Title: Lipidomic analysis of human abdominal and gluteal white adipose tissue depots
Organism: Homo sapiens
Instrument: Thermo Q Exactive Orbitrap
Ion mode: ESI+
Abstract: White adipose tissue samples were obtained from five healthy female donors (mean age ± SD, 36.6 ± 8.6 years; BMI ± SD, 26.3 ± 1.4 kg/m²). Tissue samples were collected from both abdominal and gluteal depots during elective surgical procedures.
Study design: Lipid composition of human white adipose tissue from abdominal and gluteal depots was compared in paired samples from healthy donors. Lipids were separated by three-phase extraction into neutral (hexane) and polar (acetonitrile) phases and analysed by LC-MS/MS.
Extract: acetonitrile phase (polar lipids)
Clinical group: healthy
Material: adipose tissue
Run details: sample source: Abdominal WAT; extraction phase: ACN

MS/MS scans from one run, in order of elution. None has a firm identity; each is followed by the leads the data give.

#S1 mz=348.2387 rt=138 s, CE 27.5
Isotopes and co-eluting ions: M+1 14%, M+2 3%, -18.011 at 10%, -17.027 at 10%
{271.191, 42} (C15H27O4+ (loss of C2H7NO2))
{222.879, 5}
{219.175, 6} (C15H23O+ (loss of C2H11NO5))
{173.154, 8} (C10H21O2+ (loss of C7H13NO4))
{164.921, 22}
{160.888, 5}
{159.066, 100} (C7H11O4+ (loss of C10H23NO2))
{155.143, 16} (C10H19O+ (loss of C7H15NO5))
{100.872, 4}
{96.964, 15}
{95.086, 7} (C7H11+)
{89.060, 7} (C4H9O2+)
{82.946, 16}
{81.071, 8} (C6H9+)
{80.949, 6}
{75.931, 4}
{71.086, 15} (C5H11+)
{61.029, 7} (C2H5O2+)
{57.071, 9} (C4H9+)
{57.034, 5} (C3H5O+)
{53.029, 5}
-> Ion formula probably C17H34NO6+.

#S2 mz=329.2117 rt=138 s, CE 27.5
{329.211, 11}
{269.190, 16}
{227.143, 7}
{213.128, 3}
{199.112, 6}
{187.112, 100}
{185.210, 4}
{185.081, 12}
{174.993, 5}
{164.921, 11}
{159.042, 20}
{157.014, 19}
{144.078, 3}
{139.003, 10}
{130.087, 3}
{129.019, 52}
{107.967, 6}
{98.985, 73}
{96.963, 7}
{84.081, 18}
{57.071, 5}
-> Small ions: 129.019 C5H5O4+, 84.081 C5H10N+. Commonly read as 84.081 (lysine or pipecolate immonium), though other structures fit. The spectrum may be mixed.

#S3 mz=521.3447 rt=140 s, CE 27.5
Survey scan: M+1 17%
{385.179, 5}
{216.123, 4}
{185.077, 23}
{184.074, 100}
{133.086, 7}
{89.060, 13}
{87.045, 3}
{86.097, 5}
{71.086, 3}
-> Likely the lipid LPC 18:2 (C26H50NO7P, [M+H]+). What was isolated is the M+1 isotope of that ion. (p = 0.78)

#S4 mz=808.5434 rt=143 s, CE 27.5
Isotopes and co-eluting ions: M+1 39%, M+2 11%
{291.232, 9} (C19H31O2+)
{247.206, 6} (C17H27O+)
{133.086, 5} (C6H13O3+)
{96.963, 7}
{89.060, 4}
{87.045, 100} (C4H7O2+)
{85.102, 5} (C6H13+)
{71.086, 13} (C5H11+)
{57.071, 3}
-> [M+NH4]+ of C41H74O14, probably CCCCCCCCCc1ccc(OCCOCCOCCOCCOCCOCCOCCOCCOCCOCCOCCOCCOC(C)=O)cc1. (p = 0.74).
Possible structures for C41H74O14 [M+NH4]+ (probability): CCCCCCCCCc1ccc(OCCOCCOCCOCCOCCOCCOCCOCCOCCOCCOCCOCCOC(C)=O)cc1: 0.74 | none of these: 0.26

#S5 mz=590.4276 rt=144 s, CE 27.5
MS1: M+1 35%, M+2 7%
{291.232, 40} (C19H31O2+)
{247.206, 30} (C17H27O+)
{209.118, 10} (C12H17O3+)
{177.112, 13}
{165.091, 25} (C10H13O2+)
{163.112, 8} (C11H15O+)
{149.118, 15} (C7H17O3+)
{149.097, 10} (C10H13O+)
{147.081, 14} (C10H11O+)
{135.081, 4}
{133.086, 76}
{131.071, 4} (C6H11O3+)
{121.123, 3}
{121.065, 28} (C8H9O+)
{107.071, 8} (C4H11O3+)
{96.963, 5}
{89.060, 100}
{87.081, 5} (C5H11O+)
{87.045, 10} (C4H7O2+)
{85.102, 27} (C6H13+)
{71.086, 38} (C5H11+)
{69.071, 4}
{57.071, 14} (C4H9+)
-> Tentatively CCCCCCCCCc1ccc(OCCOCCOCCOCCOCCOCCOCCOCCO)cc1 or a related isomer (C31H56O9, [M+NH4]+). Class: Phenol ethers. (p = 0.52).
Possible structures for C31H56O9 [M+NH4]+ (probability): CCCCCCCCCc1ccc(OCCOCCOCCOCCOCCOCCOCCOCCO)cc1: 0.30 | CCCCCCC(C)(C)c1ccc(OCCOCCOCCOCCOCCOCCOCCOCCO)cc1: 0.20 | none of these: 0.50

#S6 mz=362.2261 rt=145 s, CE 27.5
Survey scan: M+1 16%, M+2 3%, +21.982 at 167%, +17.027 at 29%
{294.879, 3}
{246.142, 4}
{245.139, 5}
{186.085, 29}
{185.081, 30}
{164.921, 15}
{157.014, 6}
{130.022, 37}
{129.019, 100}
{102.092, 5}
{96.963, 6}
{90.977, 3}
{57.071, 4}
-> [M+H]+ of C18H32O7, probably Tributyl citrate, CCCCOC(=O)CC(O)(CC(=O)OCCCC)C(=O)OCCCC. What was isolated is the M+1 isotope of that ion. (p = 0.77)

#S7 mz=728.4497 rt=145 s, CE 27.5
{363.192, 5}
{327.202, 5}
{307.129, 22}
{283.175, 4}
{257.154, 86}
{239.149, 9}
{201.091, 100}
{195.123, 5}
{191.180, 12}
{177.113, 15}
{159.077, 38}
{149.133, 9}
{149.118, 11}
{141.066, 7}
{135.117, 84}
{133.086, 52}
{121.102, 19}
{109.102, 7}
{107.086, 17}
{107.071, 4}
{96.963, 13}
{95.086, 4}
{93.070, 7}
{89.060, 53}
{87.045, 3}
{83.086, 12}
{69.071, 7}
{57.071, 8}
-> Small ions: 159.077 C6H11N2O3+, 149.133 C11H17+, 149.118 C7H17O3+, 141.066 C6H9N2O2+, 135.117 C10H15+, 133.086 C6H13O3+, 121.102 C9H13+, 109.102 C8H13+, 107.086 C8H11+, 93.070 C7H9+, 89.060 C4H9O2+, 83.086 C6H11+, 69.071 C5H9+. Commonly read as 133.086 (polyethylene glycol unit), 89.060 (polyethylene glycol unit), though other structures fit. Tentative formulas, best first: C40H62N3O9+ (93% of fragment height). The spectrum may be mixed.

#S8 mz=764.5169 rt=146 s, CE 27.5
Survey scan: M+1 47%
{291.232, 7} (C19H31O2+)
{247.206, 9} (C17H27O+)
{147.081, 3}
{133.086, 4}
{131.071, 3}
{121.065, 4}
{96.965, 4}
{89.060, 5} (C4H9O2+)
{87.045, 100} (C4H7O2+)
{85.102, 6} (C6H13+)
{71.086, 11} (C5H11+)
{57.071, 5} (C4H9+)
-> [M+NH4]+ of C39H70O13; best candidate, uncertain: CCCCCCCCCc1ccc(OCCOCCOCCOCCOCCOCCOCCOCCOCCOCCOCCOC(C)=O)cc1. (p = 0.66).
Possible structures for C39H70O13 [M+NH4]+ (probability): CCCCCCCCCc1ccc(OCCOCCOCCOCCOCCOCCOCCOCCOCCOCCOCCOC(C)=O)cc1: 0.66 | none of these: 0.34

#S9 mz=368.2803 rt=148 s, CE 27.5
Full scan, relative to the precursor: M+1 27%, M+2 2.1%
{360.892, 5}
{318.846, 6}
{264.172, 5}
{256.980, 3}
{246.161, 5}
{232.909, 10}
{196.134, 6} (C11H18NO2+ (loss of C10H20O2))
{180.115, 82} (C11H16O2+•)
{179.107, 100} (C11H15O2+ (loss of C10H23NO2))
{165.091, 14} (C10H13O2+)
{164.921, 25}
{161.096, 56} (C11H13O+)
{151.112, 41} (C10H15O+)
{143.086, 8} (C11H11+)
{137.096, 16} (C9H13O+)
{133.102, 25} (C10H13+)
{125.060, 3}
{115.076, 4} (C6H11O2+)
{107.967, 4}
{101.060, 14} (C5H9O2+)
{99.081, 64} (C6H11O+)
{98.073, 5}
{96.965, 9}
{96.962, 6}
{90.977, 4}
{74.097, 4}
{69.071, 7} (C5H9+)
{57.071, 3}
-> Ion formula probably C21H38NO4+. (p = 0.78)

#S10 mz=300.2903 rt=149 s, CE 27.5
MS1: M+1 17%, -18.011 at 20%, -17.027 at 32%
{300.290, 100} (C18H38NO2+ (precursor))
{282.280, 27} (C18H36NO+ (loss of H2O))
{264.269, 3} (C18H34N+ (loss of 2 H2O))
{252.269, 4} (C17H34N+ (loss of CH4O2))
{216.124, 2}
{202.108, 2}
{193.139, 2}
{180.895, 4}
{164.921, 27}
{149.118, 2}
{133.086, 8}
{123.117, 4} (C9H15+ (loss of C9H23NO2))
{109.102, 3} (C8H13+ (loss of C10H25NO2))
{104.071, 16} (C4H10NO2+ (loss of C14H28))
{102.092, 2} (C5H12NO+ (loss of C13H26O))
{100.076, 3} (C5H10NO+)
{97.102, 3} (C7H13+)
{96.964, 3}
{95.086, 3} (C7H11+)
{89.060, 11}
{83.086, 3} (C6H11+)
{81.071, 3} (C6H9+)
{71.086, 4} (C5H11+)
{67.055, 2} (C5H7+)
{62.061, 2} (C2H8NO+)
{58.066, 6} (C3H8N+)
{57.071, 5} (C4H9+)
{56.050, 2} (C3H6N+)
-> Likely formula C18H37NO2 ([M+H]+, ion C18H38NO2+). (p = 0.72)

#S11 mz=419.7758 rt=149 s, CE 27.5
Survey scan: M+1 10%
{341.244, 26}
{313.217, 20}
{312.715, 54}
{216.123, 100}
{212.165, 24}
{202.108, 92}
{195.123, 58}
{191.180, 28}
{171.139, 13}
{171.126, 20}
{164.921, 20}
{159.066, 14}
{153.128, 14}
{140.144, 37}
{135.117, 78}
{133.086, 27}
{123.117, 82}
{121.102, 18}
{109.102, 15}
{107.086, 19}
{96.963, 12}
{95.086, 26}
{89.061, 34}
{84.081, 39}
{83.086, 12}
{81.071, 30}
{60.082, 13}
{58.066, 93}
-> Small ions: 171.139 C10H19O2+, 159.066 C7H11O4+, 153.128 C10H17O+, 140.144 C9H18N+, 135.117 C10H15+, 133.086 C6H13O3+, 123.117 C9H15+, 121.102 C9H13+, 109.102 C8H13+, 107.086 C8H11+, 95.086 C7H11+, 89.061 C4H9O2+, 84.081 C5H10N+, 83.086 C6H11+, 81.071 C6H9+. Commonly read as 133.086 (polyethylene glycol unit), 89.061 (polyethylene glycol unit), 84.081 (lysine or pipecolate immonium), though other structures fit.

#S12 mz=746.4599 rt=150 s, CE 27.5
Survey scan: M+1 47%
{617.308, 10} (C32H45N2O10+ (loss of C8H19N))
{599.297, 6}
{469.255, 23} (C23H37N2O8+)
{451.245, 61} (C23H35N2O7+)
{435.250, 21} (C23H35N2O6+)
{433.235, 24} (C23H33N2O6+)
{363.193, 11} (C19H27N2O5+)
{307.129, 24} (C15H19N2O5+)
{275.165, 35} (C17H23O3+)
{259.170, 65} (C17H23O2+)
{257.154, 4}
{247.170, 14} (C16H23O2+)
{237.112, 7}
{229.159, 10} (C16H21O+)
{221.118, 31} (C13H17O3+)
{219.175, 7} (C15H23O+)
{219.102, 30} (C13H15O3+)
{203.107, 5} (C13H15O2+)
{159.077, 100} (C6H11N2O3+)
{141.066, 19} (C6H9N2O2+)
{133.086, 10}
{103.040, 8} (C4H7O3+)
{96.962, 4}
{89.060, 10}
{85.102, 5} (C6H13+)
{85.029, 17} (C4H5O2+)
{71.086, 4} (C5H11+)
{57.071, 9} (C4H9+)
-> Ion formula probably C40H64N3O10+. (p = 0.50)

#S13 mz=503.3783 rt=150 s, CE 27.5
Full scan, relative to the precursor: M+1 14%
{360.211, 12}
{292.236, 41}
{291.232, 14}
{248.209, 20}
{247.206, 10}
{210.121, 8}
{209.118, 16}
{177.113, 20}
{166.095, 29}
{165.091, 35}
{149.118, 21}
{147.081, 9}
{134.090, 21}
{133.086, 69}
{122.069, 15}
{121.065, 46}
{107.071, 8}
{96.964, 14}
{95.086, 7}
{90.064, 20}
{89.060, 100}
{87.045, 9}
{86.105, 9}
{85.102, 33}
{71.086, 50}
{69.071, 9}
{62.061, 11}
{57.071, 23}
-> Likely formula C27H48O7 ([M+NH4]+, ion C27H52NO7+). What was isolated is the M+1 isotope of that ion. (p = 0.87)

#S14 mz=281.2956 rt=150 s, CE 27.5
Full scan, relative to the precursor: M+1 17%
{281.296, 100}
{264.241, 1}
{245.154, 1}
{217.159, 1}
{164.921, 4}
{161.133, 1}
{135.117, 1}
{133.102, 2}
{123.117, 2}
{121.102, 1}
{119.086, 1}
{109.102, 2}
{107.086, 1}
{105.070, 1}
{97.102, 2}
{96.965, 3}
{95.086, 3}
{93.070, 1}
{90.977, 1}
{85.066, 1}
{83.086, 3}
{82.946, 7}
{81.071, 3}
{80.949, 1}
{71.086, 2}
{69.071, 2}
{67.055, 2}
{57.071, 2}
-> Small ions: 123.117 C9H15+, 109.102 C8H13+, 97.102 C7H13+, 95.086 C7H11+, 83.086 C6H11+, 81.071 C6H9+, 71.086 C5H11+, 69.071 C5H9+.

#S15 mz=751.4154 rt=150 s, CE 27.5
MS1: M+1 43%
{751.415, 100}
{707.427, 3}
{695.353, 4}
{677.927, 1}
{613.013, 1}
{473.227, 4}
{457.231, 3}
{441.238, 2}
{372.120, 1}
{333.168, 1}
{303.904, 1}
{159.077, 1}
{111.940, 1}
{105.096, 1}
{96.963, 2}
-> Losses from the precursor: CO2 to 707.427, C4H8 to 695.353. Small ions: 159.077 C6H11N2O3+.
